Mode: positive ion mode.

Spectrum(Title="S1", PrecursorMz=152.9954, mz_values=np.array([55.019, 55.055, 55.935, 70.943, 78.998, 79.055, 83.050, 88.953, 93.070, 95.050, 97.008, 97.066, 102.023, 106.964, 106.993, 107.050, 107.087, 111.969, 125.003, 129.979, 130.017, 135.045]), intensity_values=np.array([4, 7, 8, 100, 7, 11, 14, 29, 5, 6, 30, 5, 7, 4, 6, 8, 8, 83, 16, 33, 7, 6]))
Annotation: Unassigned. Eluted at 16.8 min.

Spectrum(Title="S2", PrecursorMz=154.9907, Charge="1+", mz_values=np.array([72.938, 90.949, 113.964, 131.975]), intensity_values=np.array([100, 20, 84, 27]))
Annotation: Likely inorganic or metal-containing ion. Eluted at 16.8 min.

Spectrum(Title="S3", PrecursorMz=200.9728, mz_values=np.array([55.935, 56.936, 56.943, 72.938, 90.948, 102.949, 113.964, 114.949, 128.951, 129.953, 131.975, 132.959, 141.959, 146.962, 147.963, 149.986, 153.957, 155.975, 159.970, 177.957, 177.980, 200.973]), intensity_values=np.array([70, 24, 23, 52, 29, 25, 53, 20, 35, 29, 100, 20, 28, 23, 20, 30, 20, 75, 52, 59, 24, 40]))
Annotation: Likely inorganic or metal-containing ion. Eluted at 16.8 min.

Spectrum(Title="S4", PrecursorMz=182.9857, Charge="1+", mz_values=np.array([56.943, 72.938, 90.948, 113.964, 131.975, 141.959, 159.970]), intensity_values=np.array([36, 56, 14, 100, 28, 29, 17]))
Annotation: Likely inorganic or metal-containing ion. Eluted at 16.8 min.

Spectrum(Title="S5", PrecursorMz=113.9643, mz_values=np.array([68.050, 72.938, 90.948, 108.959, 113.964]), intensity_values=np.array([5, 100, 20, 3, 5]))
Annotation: Reads as iron adduct ion (FeC2H4NO+). Eluted at 16.8 min.

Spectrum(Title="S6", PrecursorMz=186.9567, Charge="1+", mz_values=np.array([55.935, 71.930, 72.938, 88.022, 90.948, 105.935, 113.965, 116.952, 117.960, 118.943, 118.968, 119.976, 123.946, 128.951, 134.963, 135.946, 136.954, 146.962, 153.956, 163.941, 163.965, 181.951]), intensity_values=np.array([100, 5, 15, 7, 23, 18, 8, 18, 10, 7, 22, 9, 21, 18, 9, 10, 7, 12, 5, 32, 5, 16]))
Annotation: Likely inorganic or metal-containing ion. Eluted at 16.9 min.

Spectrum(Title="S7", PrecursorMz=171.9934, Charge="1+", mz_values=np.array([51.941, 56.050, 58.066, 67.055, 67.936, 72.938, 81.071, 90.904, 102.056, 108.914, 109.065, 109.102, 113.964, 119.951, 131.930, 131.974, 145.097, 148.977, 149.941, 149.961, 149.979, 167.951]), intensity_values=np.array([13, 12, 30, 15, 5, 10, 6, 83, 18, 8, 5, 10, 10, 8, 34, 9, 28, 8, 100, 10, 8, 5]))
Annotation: Likely inorganic or metal-containing ion. Eluted at 16.9 min.

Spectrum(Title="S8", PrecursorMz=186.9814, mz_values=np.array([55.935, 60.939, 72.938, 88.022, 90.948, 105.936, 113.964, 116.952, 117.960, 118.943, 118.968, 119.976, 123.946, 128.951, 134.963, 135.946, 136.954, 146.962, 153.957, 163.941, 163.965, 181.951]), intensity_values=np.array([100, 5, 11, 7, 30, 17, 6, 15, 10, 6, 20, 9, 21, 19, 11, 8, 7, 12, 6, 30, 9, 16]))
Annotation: Likely inorganic or metal-containing ion. Eluted at 16.9 min.

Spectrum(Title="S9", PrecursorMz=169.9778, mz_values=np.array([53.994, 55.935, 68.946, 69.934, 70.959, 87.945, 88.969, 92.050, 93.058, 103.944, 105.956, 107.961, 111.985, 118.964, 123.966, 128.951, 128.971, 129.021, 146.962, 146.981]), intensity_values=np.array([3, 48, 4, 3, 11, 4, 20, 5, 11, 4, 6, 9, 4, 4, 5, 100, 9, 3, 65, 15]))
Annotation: Likely inorganic or metal-containing ion. Eluted at 17.0 min.

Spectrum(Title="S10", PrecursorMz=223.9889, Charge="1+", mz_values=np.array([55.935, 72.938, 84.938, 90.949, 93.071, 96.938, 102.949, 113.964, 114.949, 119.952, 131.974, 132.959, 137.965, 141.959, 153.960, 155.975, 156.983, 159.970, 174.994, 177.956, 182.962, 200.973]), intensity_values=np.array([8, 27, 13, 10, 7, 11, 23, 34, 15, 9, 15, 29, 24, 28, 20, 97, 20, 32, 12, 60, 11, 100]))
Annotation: Likely inorganic or metal-containing ion. Eluted at 17.0 min.

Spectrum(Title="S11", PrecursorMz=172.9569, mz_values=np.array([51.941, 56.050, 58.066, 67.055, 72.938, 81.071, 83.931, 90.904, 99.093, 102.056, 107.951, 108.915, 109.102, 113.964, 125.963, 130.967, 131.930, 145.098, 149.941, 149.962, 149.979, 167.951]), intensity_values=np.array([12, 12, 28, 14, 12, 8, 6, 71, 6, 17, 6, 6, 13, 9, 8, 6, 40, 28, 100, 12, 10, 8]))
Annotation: Likely inorganic or metal-containing ion. Eluted at 17.0 min.

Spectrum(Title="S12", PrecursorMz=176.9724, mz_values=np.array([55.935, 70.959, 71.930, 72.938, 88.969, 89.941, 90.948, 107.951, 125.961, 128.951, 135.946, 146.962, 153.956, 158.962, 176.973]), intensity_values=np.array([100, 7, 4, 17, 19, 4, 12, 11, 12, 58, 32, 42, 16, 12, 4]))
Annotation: Likely inorganic or metal-containing ion. Eluted at 17.0 min.

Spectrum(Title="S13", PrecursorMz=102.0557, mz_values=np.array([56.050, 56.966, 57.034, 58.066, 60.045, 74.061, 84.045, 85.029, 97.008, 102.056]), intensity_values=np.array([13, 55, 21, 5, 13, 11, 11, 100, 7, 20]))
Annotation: C4H8NO2+; most likely C4H7NO2 as [M+H]+. No structure assigned. Eluted at 17.0 min.
Annotated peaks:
56.050: C3H6N+ (loss of CH2O2)
57.034: C3H5O+ (loss of CH3NO)
58.066: C3H8N+ (loss of CO2)
60.045: C2H6NO+ (loss of C2H2O)
74.061: C3H8NO+ (loss of CO)
84.045: C4H6NO+ (loss of H2O)
85.029: C4H5O2+ (loss of NH3)
102.056: C4H8NO2+ precursor
Structure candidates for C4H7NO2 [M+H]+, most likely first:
Acetoacetamide, CC(=O)CC(N)=O, p=0.17
none of these, p=0.83

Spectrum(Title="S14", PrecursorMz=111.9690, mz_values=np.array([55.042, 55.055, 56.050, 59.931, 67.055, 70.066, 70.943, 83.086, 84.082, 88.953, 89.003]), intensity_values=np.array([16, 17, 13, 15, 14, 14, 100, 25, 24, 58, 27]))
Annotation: Likely inorganic or metal-containing ion. A better scan would help confirm this. Eluted at 17.1 min.

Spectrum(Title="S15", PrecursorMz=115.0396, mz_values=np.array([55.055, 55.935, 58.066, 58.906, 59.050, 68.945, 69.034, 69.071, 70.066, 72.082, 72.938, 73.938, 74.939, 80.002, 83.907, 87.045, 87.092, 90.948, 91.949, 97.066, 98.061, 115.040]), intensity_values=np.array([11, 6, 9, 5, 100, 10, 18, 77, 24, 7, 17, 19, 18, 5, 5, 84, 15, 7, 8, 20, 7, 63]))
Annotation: Neutral losses: CO to 87.045, CH2O2 to 69.034. By mass alone: 87.045 C4H7O2+, 69.034 C4H5O+, 59.050 C3H7O+, 55.055 C4H7+. Eluted at 17.1 min.

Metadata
Sample origin: Mus musculus domesticus
MS platform: Q Exactive
This injection: material: serum
Project: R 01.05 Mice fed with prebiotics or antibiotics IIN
